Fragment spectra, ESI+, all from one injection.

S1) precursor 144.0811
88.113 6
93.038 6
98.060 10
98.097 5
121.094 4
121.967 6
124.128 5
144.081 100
Tentative composition C10H10N+. This scan alone may not settle the call. Eluted at 4.9 min.

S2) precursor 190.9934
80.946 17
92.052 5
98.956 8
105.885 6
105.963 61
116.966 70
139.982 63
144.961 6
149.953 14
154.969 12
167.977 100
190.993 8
Reads as inorganic or metal-containing ion. Eluted at 5.0 min.

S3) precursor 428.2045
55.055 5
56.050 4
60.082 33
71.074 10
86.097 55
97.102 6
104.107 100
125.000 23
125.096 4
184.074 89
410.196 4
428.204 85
Likely the lipid LPC 9:1;O2 (C17H34NO9P, [M+H]+). Eluted at 5.0 min.
Assigned peaks: 55.055 C4H7+ | 60.082 C3H10N+ | 86.097 C5H12N+ | 97.102 C7H13+ | 104.107 C5H14NO+ | 125.000 C2H6O4P+ | 184.074 C5H15NO4P+ | 428.204 C17H35NO9P+ precursor

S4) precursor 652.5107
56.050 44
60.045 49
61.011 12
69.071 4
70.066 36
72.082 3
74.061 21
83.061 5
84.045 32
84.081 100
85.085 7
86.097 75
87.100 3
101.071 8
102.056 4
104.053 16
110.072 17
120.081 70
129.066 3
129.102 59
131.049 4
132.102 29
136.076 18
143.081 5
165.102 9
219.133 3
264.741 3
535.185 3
No confident formula. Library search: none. Eluted at 4.9 min.

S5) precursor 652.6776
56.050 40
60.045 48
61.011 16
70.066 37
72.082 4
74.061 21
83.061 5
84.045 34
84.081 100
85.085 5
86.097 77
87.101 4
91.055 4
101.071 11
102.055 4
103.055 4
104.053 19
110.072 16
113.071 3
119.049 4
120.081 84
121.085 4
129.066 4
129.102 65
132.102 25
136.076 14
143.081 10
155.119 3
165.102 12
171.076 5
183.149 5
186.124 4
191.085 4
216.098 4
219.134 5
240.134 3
Formula candidates: C46H86N+ (33% of fragment height). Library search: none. Eluted at 4.9 min.

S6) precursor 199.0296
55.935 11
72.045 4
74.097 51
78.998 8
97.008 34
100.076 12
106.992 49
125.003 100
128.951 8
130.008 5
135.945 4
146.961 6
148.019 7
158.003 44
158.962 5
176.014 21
No confident formula. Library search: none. Eluted at 5.1 min.

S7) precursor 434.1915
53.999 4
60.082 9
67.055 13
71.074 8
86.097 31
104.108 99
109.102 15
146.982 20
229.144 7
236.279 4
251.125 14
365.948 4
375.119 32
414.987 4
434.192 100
Tentatively the lipid LPC 9:1;O (C17H34NO8P, [M+Na]+). Eluted at 5.1 min.
Assigned peaks: 60.082 C3H10N+ | 67.055 C5H7+ | 86.097 C5H12N+ | 104.108 C5H14NO+ | 109.102 C8H13+ | 146.982 C2H5NaO4P+ | 229.144 C12H21O4+ | 375.119 C14H25NaO8P+ | 434.192 C17H34NNaO8P+ precursor

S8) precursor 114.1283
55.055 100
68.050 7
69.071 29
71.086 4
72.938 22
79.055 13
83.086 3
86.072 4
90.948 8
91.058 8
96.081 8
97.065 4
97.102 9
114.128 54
Tentative composition C7H16N+. Eluted at 4.9 min.
Assigned peaks: 55.055 C4H7+ | 69.071 C5H9+ | 71.086 C5H11+ | 97.102 C7H13+ | 114.128 C7H16N+ precursor

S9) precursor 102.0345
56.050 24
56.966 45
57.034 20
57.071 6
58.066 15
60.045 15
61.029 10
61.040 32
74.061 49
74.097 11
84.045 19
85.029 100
No confident formula. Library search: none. Eluted at 5.1 min.

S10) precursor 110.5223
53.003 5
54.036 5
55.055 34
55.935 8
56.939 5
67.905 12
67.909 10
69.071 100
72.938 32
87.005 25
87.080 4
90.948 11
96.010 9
Reads as inorganic or metal-containing ion. This scan alone may not settle the call. Eluted at 5.0 min.

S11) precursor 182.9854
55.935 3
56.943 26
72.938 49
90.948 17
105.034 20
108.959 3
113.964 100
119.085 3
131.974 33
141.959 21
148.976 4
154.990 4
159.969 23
Reads as inorganic or metal-containing ion. Eluted at 5.0 min.

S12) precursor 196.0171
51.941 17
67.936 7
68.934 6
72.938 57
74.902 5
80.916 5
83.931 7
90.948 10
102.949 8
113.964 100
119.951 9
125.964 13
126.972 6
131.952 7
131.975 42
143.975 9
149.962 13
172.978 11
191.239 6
Reads as inorganic or metal-containing ion. Eluted at 5.0 min.

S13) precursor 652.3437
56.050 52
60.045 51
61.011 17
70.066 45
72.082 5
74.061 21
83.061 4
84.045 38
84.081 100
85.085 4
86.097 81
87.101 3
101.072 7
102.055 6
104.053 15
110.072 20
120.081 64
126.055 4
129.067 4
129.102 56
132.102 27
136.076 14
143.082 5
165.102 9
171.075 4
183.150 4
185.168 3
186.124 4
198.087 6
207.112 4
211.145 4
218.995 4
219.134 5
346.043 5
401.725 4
No confident formula. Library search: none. Eluted at 4.9 min.

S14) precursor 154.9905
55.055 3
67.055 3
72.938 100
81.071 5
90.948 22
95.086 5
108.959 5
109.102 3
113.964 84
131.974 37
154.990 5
Reads as inorganic or metal-containing ion. Eluted at 4.9 min.

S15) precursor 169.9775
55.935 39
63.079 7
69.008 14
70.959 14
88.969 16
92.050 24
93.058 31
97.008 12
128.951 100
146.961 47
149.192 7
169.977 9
Reads as inorganic or metal-containing ion. Eluted at 5.1 min.

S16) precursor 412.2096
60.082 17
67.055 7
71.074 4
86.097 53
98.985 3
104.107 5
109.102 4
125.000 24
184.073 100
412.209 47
Tentatively the lipid LPC 9:1;O (C17H34NO8P, [M+H]+). Eluted at 5.0 min.
Assigned peaks: 60.082 C3H10N+ | 67.055 C5H7+ | 86.097 C5H12N+ | 104.107 C5H14NO+ | 125.000 C2H6O4P+ | 184.073 C5H15NO4P+ | 412.209 C17H35NO8P+ precursor

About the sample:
Organism or sample type: Mus musculus domesticus
Mass spectrometer: Q Exactive
Material: serum
Data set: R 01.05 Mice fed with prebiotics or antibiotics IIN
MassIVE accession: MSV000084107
